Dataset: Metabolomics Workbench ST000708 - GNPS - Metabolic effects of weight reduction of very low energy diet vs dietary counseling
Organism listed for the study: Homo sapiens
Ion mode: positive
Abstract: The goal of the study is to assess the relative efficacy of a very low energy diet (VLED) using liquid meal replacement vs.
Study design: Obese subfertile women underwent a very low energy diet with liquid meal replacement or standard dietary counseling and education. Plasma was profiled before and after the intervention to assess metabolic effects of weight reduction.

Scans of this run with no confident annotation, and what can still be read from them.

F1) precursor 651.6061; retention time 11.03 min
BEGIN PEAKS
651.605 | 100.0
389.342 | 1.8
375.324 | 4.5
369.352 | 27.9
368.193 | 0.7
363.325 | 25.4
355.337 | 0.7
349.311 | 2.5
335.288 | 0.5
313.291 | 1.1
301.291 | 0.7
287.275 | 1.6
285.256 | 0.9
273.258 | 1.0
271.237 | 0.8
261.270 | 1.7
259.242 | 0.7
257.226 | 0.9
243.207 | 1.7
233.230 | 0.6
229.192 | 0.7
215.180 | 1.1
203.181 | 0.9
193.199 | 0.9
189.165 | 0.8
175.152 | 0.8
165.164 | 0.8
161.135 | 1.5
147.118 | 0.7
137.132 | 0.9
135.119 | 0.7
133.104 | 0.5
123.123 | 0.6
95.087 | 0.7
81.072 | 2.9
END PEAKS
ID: A weak lead: CE 18:1, C45H78O2, [M+H]+. (p = 0.60).
Assigned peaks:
287.275: C21H35+
313.291: C23H37+
349.311: C23H41O2+
363.325: C24H43O2+
369.352: C27H45+
375.324: C25H43O2+
389.342: C26H45O2+
651.605: precursor

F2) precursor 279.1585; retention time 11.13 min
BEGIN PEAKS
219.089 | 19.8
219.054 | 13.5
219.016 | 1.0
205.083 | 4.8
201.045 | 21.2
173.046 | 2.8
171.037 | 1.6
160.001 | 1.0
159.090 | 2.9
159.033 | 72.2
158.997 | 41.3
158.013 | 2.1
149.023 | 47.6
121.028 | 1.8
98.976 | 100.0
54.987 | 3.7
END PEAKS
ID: Probably not a sample metabolite as such: calcium adduct ion, CaC10H27N2O4+. (p = 0.73)

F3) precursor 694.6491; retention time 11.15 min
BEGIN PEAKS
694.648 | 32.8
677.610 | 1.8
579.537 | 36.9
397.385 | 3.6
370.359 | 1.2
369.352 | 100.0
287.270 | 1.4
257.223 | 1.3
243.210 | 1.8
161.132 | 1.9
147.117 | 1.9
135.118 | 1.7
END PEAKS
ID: Tentative composition C47H84NO2+. Class: Steroids and steroid derivatives. (p = 0.78).
Assigned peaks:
369.352: C27H45+
579.537: C40H69NO+•
694.648: precursor

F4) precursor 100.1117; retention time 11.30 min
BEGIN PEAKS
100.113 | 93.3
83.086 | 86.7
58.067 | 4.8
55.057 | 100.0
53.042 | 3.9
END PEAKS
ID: Tentative composition C6H14N+. A better scan would help confirm this.

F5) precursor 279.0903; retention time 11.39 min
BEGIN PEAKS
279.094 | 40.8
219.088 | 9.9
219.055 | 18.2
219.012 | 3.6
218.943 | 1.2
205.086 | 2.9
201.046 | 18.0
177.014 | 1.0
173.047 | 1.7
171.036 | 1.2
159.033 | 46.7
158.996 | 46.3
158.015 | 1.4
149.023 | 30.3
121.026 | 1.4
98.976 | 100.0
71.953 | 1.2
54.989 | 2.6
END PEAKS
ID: Reads as metal adduct ion. (p = 0.56)

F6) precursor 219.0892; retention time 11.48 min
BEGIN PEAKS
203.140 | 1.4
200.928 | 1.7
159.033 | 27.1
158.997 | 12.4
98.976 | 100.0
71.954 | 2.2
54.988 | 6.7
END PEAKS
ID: Reads as metal adduct ion. (p = 0.71)

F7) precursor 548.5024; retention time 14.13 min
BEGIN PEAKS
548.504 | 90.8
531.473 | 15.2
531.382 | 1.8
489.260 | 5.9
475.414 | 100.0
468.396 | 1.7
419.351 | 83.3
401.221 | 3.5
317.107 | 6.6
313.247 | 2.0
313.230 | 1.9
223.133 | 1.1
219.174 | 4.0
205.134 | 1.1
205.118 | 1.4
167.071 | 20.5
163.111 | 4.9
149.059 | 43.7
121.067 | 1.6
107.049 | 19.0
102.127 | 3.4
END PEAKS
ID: Likely Irganox 1076, CCCCCCCCCCCCCCCCCCOC(=O)CCc1cc(C(C)(C)C)c(O)c(C(C)(C)C)c1 or a close isomer (C35H62O3, [M+NH4]+). Class: Fatty Acyls. (p = 0.87).
Chance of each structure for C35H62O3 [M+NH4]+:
Irganox 1076, CCCCCCCCCCCCCCCCCCOC(=O)CCc1cc(C(C)(C)C)c(O)c(C(C)(C)C)c1 (0.39)
octadecyl 3-(2,3-ditert-butyl-4-hydroxyphenyl)propanoate, CCCCCCCCCCCCCCCCCCOC(=O)CCc1ccc(O)c(C(C)(C)C)c1C(C)(C)C (0.03)
something else (0.58)
Assigned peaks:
107.049: C7H7O+
149.059: C9H9O2+
163.111: C11H15O+
167.071: C9H11O3+
419.351: C27H47O3+ (C8H19N lost)
475.414: C31H55O3+ (C4H11N lost)
531.473: C35H63O3+ (NH3 lost)
548.504: precursor

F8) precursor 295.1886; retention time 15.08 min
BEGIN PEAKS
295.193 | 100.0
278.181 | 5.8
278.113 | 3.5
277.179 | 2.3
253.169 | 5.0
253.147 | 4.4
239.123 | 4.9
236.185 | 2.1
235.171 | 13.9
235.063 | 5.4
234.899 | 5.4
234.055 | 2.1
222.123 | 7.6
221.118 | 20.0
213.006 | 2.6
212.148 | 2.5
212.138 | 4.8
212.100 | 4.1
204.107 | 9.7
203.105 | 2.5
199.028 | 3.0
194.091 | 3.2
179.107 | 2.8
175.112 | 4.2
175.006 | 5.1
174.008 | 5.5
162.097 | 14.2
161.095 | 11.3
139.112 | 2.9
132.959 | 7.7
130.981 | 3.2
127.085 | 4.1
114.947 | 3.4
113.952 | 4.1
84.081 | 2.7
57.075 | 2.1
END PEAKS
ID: Precursor loses H2O to 277.179. Low-mass fragments fit 84.081 C5H10N+. Formula: undetermined. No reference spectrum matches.
